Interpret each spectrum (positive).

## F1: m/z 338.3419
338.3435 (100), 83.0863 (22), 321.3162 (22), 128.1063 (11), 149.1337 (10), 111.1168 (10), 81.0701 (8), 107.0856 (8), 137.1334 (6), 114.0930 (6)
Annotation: Composition C22H44NO+; not identified further. RT = 11.0 min

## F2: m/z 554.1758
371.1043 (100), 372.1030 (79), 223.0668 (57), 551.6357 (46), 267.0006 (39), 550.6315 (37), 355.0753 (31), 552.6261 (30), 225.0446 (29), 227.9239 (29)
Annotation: Likely siloxane background ion. A better scan would help confirm this. RT = 11.0 min

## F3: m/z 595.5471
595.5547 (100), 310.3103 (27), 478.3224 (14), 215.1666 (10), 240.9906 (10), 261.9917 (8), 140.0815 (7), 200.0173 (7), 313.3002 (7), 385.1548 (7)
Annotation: No confident match or formula. RT = 11.0 min

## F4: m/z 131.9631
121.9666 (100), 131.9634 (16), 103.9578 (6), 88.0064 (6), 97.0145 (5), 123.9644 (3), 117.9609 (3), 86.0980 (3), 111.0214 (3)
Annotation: Likely inorganic or metal-containing ion. RT = 11.0 min

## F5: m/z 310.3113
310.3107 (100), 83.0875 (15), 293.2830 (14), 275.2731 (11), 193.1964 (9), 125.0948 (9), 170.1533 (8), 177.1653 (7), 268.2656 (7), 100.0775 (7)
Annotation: Composition C20H40NO+; not identified further. A better scan would help confirm this. RT = 11.1 min

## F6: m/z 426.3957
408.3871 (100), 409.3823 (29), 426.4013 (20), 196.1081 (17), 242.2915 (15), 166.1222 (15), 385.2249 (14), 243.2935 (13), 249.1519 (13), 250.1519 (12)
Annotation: Ion formula probably C26H52NO3+. RT = 11.2 min

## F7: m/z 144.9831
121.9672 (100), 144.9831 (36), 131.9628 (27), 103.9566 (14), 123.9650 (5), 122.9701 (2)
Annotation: Likely chromium adduct ion: CrC2H7NO3+. A better scan would help confirm this. RT = 11.4 min

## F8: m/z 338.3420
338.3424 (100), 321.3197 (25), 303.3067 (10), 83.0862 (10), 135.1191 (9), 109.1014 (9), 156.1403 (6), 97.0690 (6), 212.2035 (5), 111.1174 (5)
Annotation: Composition C22H44NO+; not identified further. RT = 11.5 min

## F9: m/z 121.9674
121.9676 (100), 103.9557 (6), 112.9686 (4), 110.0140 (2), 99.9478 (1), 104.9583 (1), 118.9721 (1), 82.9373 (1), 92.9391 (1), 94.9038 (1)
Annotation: Likely inorganic or metal-containing ion. RT = 11.5 min

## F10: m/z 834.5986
184.0738 (100, C5H15NO4P+), 834.6000 (28), 185.0776 (12), 650.5354 (8, C46H68NO+), 652.5938 (8, C40H78NO5+), 247.1322 (7), 283.1166 (7), 774.5848 (6, C46H81NO6P+), 650.5839 (6), 338.1616 (5)
Annotation: Ion C48H85NO8P+, likely [M+H]+ of C48H84NO8P; structure open. RT = 11.5 min

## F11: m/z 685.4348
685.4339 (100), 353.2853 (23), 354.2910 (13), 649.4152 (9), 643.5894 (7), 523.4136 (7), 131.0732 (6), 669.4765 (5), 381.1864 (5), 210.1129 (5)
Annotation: Precursor loses 2 H2O to 649.4152. RT = 11.6 min

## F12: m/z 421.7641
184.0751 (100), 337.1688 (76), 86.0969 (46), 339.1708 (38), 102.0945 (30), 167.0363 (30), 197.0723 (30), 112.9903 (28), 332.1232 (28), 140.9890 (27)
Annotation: Not annotated. RT = 11.7 min

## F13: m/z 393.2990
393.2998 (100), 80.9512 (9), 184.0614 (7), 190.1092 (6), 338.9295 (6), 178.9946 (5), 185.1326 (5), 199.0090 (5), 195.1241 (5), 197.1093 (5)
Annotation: Ion formula probably C22H42NaO4+. A better scan would help confirm this. RT = 11.8 min

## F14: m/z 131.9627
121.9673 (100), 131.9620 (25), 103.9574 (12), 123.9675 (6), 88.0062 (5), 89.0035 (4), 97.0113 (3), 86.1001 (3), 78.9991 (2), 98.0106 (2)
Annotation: Likely inorganic or metal-containing ion. RT = 11.8 min

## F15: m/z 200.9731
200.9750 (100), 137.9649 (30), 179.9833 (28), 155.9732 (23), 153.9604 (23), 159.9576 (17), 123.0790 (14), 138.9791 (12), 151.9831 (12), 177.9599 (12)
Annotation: Likely inorganic or metal-containing ion. RT = 11.8 min

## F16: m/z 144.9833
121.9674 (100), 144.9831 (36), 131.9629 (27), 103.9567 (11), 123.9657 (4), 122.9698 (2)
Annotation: Ion formula probably C5H2N2NaS+. This spectrum alone may not be enough to confirm it. Much of the strong signal is not assigned to this ion. RT = 12.0 min

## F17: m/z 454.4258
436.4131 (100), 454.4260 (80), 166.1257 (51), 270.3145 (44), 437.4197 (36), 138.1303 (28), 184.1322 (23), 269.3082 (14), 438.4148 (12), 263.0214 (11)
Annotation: Ion formula probably C28H56NO3+. RT = 12.0 min

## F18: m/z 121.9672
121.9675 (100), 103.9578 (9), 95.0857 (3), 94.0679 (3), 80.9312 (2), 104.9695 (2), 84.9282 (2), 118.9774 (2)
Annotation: Likely inorganic or metal-containing ion. RT = 12.1 min

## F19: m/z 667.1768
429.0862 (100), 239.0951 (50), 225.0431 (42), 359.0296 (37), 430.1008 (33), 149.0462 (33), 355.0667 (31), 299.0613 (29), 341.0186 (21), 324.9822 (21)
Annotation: Likely siloxane background ion. A better scan would help confirm this. RT = 12.4 min

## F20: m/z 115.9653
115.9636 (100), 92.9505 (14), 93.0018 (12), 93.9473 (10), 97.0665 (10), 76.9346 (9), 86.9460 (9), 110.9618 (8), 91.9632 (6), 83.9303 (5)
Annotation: Likely inorganic or metal-containing ion. RT = 12.4 min

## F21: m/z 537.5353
282.2798 (100, C18H36NO+), 537.5357 (69, C34H69N2O2+ precursor), 281.2959 (24, C18H37N2+), 299.3069 (22, C18H39N2O+), 283.2836 (20), 300.3097 (3), 284.2851 (3), 310.3119 (2)
Annotation: [M+H]+ of C34H68N2O2; a weak lead is N-[2-(hexadecanoylamino)ethyl]hexadecanamide, CCCCCCCCCCCCCCCC(=O)NCCNC(=O)CCCCCCCCCCCCCCC or something close to it. RT = 12.5 min.
Chance of each structure for C34H68N2O2 [M+H]+: N-[2-(hexadecanoylamino)ethyl]hexadecanamide, CCCCCCCCCCCCCCCC(=O)NCCNC(=O)CCCCCCCCCCCCCCC 68%; other 32%

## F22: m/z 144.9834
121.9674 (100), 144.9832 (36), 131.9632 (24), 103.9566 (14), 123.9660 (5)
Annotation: Likely chromium adduct ion: CrC2H7NO3+. A better scan would help confirm this. RT = 12.5 min

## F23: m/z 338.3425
338.3433 (100, C22H44NO+ precursor), 321.3173 (21, C22H41O+), 303.3039 (7), 83.0871 (6), 322.3199 (5), 97.1024 (5, C7H13+), 114.0934 (5), 163.1504 (4), 109.1028 (4, C8H13+), 135.1194 (4)
Annotation: Composition C22H44NO+; not identified further. A better scan would help confirm this. RT = 12.6 min

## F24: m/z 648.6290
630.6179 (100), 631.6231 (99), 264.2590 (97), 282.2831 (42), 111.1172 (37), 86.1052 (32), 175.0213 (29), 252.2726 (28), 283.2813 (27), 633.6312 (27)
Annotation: Ion formula probably C42H82NO3+. Much of the strong signal is not assigned to this ion. RT = 12.8 min

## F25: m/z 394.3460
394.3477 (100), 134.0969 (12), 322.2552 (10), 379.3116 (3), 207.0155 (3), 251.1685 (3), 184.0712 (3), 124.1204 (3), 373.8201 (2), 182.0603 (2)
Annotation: [M+H]+ of C28H43N; a weak lead is DODPA, CC(C)(C)CC(C)(C)c1ccc(Nc2ccc(C(C)(C)CC(C)(C)C)cc2)cc1 or something close to it. RT = 12.9 min

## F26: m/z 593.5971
310.3107 (100, C20H40NO+), 593.5997 (30, C38H77N2O2+ precursor), 309.3267 (13, C20H41N2+), 327.3397 (11, C20H43N2O+), 311.3129 (10), 590.3911 (7), 591.4433 (6), 184.0755 (5), 85.0991 (5), 169.0862 (5)
Annotation: Ion C38H77N2O2+, likely [M+H]+ of C38H76N2O2; structure open. RT = 13.0 min.
Chance of each structure for C38H76N2O2 [M+H]+: CCCCCCCCCCCCCCCCCC(=O)NCCNC(=O)CCCCCCCCCCCCCCCCC 48%; CC(C)CCCCCCCCCCCCCCC(=O)NCCNC(=O)CCCCCCCCCCCCCCC(C)C 9%; other 43%

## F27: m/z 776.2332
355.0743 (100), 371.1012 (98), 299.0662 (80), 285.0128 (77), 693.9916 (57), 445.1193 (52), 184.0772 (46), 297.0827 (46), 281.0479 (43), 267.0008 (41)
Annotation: Likely siloxane background ion. A better scan would help confirm this. RT = 13.0 min

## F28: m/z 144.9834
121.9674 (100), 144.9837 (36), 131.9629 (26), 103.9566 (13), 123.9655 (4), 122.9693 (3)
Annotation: Ion formula probably C5H2N2NaS+. This spectrum alone may not be enough to confirm it. Much of the strong signal is not assigned to this ion. RT = 13.0 min

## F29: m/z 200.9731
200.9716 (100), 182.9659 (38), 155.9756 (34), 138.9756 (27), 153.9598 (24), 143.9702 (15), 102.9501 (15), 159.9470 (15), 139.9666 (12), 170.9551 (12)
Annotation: Likely inorganic or metal-containing ion. RT = 13.1 min

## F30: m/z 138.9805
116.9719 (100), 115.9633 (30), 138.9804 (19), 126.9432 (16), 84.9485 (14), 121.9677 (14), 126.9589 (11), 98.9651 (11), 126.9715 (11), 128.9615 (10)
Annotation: Likely inorganic or metal-containing ion. RT = 13.1 min

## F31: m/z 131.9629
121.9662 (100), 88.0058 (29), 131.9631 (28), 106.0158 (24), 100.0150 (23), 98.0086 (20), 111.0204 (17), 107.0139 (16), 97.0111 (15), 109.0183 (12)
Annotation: Likely inorganic or metal-containing ion. A better scan would help confirm this. RT = 13.1 min

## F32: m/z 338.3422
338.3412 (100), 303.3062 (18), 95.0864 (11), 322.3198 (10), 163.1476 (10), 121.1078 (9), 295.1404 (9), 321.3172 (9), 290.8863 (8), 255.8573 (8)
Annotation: Precursor loses NH3 to 321.3172, H2O + NH3 to 303.3062. RT = 13.2 min

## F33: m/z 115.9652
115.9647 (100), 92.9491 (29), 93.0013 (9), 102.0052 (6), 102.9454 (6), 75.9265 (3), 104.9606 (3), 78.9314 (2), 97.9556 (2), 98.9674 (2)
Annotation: Likely inorganic or metal-containing ion. A better scan would help confirm this. RT = 13.2 min

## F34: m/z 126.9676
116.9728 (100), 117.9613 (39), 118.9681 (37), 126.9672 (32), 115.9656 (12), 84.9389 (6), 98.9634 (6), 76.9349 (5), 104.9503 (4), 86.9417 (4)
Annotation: Likely inorganic or metal-containing ion. RT = 13.2 min

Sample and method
Organism or sample type: Mus musculus
Instrument: maXis 4G
Setting: specific-pathogen-free
Material: peripheral blood plasma
Extract: methanol
Dose: 10x dilution
Study: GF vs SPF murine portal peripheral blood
